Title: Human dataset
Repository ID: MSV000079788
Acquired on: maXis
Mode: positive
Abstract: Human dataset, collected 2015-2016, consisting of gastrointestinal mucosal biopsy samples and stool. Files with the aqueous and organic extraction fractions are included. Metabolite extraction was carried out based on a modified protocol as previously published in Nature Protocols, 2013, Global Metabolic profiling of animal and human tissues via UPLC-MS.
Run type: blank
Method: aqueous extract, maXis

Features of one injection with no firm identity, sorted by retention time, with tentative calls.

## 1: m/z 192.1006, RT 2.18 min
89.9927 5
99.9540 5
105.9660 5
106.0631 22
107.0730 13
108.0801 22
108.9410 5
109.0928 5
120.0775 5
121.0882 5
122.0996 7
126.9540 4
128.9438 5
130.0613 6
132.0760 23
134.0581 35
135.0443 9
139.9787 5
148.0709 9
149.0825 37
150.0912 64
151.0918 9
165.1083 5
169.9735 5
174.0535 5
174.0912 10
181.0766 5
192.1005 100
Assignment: Ion formula C11H14NO2+; adduct and structure open. This scan alone may not settle the call. Confidence 0.98.
Annotated peaks: m/z 108.0801 C7H10N+ (loss of C4H4O2); m/z 135.0443 C8H7O2+ (loss of C3H7N); m/z 150.0912 C9H12NO+ (loss of C2H2O); m/z 174.0912 C11H12NO+ (loss of H2O); m/z 192.1005 C11H14NO2+ precursor

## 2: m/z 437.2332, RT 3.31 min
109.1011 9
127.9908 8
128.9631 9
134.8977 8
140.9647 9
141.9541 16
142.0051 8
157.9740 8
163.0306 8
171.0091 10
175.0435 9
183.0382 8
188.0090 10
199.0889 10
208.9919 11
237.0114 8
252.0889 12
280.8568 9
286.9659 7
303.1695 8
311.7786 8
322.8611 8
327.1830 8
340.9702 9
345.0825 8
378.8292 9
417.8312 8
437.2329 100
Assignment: Ion formula C18H38NaO10+; adduct and structure open. This ion alone may not settle the call.

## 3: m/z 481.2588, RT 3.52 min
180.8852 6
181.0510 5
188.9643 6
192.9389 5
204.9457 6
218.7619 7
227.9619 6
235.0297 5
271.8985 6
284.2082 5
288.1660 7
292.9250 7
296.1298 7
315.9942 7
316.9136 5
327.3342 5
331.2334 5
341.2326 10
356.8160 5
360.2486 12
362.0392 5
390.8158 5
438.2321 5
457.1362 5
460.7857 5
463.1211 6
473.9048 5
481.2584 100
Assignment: Tentative composition C20H42NaO11+. This ion alone may not settle the call.

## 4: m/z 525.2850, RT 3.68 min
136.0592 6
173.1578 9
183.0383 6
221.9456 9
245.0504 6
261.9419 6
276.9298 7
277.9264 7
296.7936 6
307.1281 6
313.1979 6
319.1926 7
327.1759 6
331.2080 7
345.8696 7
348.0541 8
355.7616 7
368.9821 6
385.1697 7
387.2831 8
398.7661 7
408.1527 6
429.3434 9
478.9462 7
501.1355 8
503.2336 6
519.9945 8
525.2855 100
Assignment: Tentative composition C22H46NaO12+. This ion alone may not settle the call.

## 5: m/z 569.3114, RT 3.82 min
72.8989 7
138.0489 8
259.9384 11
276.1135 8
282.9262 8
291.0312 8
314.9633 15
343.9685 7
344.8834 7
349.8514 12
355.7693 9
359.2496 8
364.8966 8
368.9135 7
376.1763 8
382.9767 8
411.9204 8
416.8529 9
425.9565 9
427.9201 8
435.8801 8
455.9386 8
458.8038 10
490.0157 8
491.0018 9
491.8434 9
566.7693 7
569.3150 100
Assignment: Tentative composition C24H50NaO13+. This ion alone may not settle the call.

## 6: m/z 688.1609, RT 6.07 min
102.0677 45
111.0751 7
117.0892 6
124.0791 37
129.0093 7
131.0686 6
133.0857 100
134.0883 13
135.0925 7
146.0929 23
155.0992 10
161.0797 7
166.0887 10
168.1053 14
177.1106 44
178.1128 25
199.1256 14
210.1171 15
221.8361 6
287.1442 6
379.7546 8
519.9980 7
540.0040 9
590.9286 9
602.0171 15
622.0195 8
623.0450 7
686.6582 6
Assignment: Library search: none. Formula: undetermined.

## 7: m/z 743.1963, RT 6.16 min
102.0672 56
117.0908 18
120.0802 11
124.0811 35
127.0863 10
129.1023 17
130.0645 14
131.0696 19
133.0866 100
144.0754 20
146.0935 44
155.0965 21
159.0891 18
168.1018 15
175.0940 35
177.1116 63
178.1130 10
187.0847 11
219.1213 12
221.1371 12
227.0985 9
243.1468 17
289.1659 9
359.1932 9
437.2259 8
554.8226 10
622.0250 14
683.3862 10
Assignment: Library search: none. Formula: undetermined. By mass alone: 144.0754 C5H10N3O2+, 130.0645 C9H8N+, 120.0802 C8H10N+.

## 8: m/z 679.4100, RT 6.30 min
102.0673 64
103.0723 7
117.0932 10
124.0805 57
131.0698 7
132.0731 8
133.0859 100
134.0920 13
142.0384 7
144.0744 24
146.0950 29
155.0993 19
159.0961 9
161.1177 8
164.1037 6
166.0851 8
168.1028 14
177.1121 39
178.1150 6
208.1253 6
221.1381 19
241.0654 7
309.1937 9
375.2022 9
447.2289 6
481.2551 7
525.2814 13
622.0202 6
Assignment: Tentatively HO-PEG15-OH, OCCOCCOCCOCCOCCOCCOCCOCCOCCOCCOCCOCCOCCOCCOCCO (C30H62O16, [M+H]+). Class: Organooxygen compounds. Confidence 0.58.
Candidates for C30H62O16 [M+H]+, with the chance of each: HO-PEG15-OH, OCCOCCOCCOCCOCCOCCOCCOCCOCCOCCOCCOCCOCCOCCOCCO 58%; not listed 42%
Annotated peaks: m/z 131.0698 C6H11O3+; m/z 133.0859 C6H13O3+; m/z 161.1177 C8H17O3+; m/z 177.1121 C8H17O4+; m/z 221.1381 C10H21O5+

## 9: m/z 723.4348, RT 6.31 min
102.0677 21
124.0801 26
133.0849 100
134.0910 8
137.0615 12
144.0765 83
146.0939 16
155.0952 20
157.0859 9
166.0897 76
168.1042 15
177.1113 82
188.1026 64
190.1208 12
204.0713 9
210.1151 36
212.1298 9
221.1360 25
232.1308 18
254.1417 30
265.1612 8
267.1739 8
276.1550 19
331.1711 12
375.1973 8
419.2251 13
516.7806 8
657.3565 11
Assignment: Likely HO-PEG16-OH, OCCOCCOCCOCCOCCOCCOCCOCCOCCOCCOCCOCCOCCOCCOCCOCCO or a close isomer (C32H66O17, [M+H]+). Confidence 0.88.
Candidates for C32H66O17 [M+H]+, with the chance of each: HO-PEG16-OH, OCCOCCOCCOCCOCCOCCOCCOCCOCCOCCOCCOCCOCCOCCOCCOCCO 43%; not listed 57%
Annotated peaks: m/z 133.0849 C6H13O3+; m/z 157.0859 C8H13O3+; m/z 177.1113 C8H17O4+; m/z 221.1360 C10H21O5+; m/z 267.1739 C19H23O+; m/z 331.1711 C23H23O2+

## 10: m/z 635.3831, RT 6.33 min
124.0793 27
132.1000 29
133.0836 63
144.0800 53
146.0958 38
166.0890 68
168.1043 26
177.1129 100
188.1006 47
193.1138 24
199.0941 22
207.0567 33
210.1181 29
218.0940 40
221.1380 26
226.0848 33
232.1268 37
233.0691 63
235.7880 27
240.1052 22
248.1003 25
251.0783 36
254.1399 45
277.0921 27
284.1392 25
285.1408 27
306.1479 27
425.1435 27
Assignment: Tentative composition C28H59O15+. This scan alone may not settle the call. Much of the strong signal is not assigned to this ion.

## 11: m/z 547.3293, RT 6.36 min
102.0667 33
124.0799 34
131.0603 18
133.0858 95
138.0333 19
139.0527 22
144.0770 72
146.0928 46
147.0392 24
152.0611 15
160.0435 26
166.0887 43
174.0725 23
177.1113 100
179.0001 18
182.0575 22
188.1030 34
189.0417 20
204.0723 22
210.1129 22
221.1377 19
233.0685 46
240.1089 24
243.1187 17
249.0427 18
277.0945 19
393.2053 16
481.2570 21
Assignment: Tentatively dodecaethylene glycol, OCCOCCOCCOCCOCCOCCOCCOCCOCCOCCOCCOCCO (C24H50O13, [M+H]+).

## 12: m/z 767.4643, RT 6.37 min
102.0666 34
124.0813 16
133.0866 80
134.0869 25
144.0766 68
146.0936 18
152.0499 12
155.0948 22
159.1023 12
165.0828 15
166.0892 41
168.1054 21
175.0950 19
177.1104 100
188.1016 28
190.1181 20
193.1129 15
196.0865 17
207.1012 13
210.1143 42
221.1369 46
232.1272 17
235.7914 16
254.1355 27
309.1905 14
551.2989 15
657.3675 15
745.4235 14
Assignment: Tentatively HO-PEG17-OH, OCCOCCOCCOCCOCCOCCOCCOCCOCCOCCOCCOCCOCCOCCOCCOCCOCCO (C34H70O18, [M+H]+). Confidence 0.56.
Candidates for C34H70O18 [M+H]+, with the chance of each: HO-PEG17-OH, OCCOCCOCCOCCOCCOCCOCCOCCOCCOCCOCCOCCOCCOCCOCCOCCOCCO 56%; not listed 44%
Annotated peaks: m/z 133.0866 C6H13O3+; m/z 159.1023 C8H15O3+; m/z 175.0950 C8H15O4+; m/z 177.1104 C8H17O4+; m/z 207.1012 C12H15O3+; m/z 221.1369 C10H21O5+; m/z 309.1905 C14H29O7+

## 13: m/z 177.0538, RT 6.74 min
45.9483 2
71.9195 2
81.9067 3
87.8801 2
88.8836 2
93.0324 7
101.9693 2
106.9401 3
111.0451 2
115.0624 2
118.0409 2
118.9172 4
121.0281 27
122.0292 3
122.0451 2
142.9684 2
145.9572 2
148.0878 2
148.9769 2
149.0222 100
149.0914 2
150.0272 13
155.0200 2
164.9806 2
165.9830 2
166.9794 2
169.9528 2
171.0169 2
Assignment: Ion formula C10H9O3+; adduct and structure open. This scan alone may not settle the call. Confidence 0.98.
Candidates for C10H10O4 [M+H-H2O]+, with the chance of each: Monoethyl phthalate, CCOC(=O)c1ccccc1C(=O)O 32%; not listed 68%
Annotated peaks: m/z 93.0324 C6H5O+ (loss of C4H4O2); m/z 121.0281 C7H5O2+ (loss of C3H4O); m/z 149.0222 C8H5O3+ (loss of C2H4)

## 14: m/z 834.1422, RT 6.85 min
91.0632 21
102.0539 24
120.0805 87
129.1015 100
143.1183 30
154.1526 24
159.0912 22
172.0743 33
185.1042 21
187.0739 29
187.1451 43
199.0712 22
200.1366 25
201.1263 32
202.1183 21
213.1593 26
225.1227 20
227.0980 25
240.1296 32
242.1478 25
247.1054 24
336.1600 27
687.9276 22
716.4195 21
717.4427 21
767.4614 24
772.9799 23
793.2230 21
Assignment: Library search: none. Formula: undetermined. By mass alone: 143.1183 C7H15N2O+, 120.0805 C8H10N+, 102.0539 C4H8NO2+. Commonly read as 120.0805 (phenylalanine immonium), though other structures fit.

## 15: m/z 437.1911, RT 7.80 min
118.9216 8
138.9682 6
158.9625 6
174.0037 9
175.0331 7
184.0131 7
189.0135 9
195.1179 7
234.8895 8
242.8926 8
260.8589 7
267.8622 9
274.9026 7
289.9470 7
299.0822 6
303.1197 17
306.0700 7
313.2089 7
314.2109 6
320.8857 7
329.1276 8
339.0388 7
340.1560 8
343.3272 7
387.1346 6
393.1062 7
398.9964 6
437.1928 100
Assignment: Tentative composition C24H30NaO6+. This scan alone may not settle the call.

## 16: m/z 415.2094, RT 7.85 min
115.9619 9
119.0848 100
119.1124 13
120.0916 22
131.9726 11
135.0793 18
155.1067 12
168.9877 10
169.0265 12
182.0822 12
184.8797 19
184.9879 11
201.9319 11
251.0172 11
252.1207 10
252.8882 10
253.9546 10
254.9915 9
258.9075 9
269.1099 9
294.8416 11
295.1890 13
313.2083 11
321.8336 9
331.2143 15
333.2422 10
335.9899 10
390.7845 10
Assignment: Tentative composition C24H31O6+. Much of the strong signal is not assigned to this ion.

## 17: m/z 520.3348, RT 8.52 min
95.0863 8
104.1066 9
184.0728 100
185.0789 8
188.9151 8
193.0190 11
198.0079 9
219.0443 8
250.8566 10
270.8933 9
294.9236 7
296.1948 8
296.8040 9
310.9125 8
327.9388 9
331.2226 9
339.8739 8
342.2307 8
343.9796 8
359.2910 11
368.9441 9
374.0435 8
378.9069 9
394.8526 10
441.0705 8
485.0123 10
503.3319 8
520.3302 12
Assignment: A weak lead: LPC 18:2, C26H50NO7P, [M+H]+. This scan alone may not settle the call. Confidence 0.53.
Annotated peaks: m/z 95.0863 C7H11+; m/z 104.1066 C5H14NO+; m/z 184.0728 C5H15NO4P+; m/z 359.2910 C24H39O2+

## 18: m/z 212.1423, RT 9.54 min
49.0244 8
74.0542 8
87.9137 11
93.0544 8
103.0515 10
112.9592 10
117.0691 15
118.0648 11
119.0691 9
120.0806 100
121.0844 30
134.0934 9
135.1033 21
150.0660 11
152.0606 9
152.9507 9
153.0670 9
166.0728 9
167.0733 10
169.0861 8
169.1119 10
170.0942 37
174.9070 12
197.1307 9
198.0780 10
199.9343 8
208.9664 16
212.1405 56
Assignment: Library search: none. Formula: undetermined. Neutral losses: C3H6 to 170.0942. By mass alone: 120.0806 C8H10N+, 118.0648 C8H8N+. Commonly read as 120.0806 (phenylalanine immonium), though other structures fit.

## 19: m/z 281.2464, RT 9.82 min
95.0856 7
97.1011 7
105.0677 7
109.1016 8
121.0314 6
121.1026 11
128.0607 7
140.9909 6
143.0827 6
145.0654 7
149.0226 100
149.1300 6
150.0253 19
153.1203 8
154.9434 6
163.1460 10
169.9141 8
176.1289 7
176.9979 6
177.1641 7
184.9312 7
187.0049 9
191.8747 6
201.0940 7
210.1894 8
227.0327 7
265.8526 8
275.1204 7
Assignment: Tentative composition C18H33O2+. This scan alone may not settle the call. Much of the strong signal is not assigned to this ion.
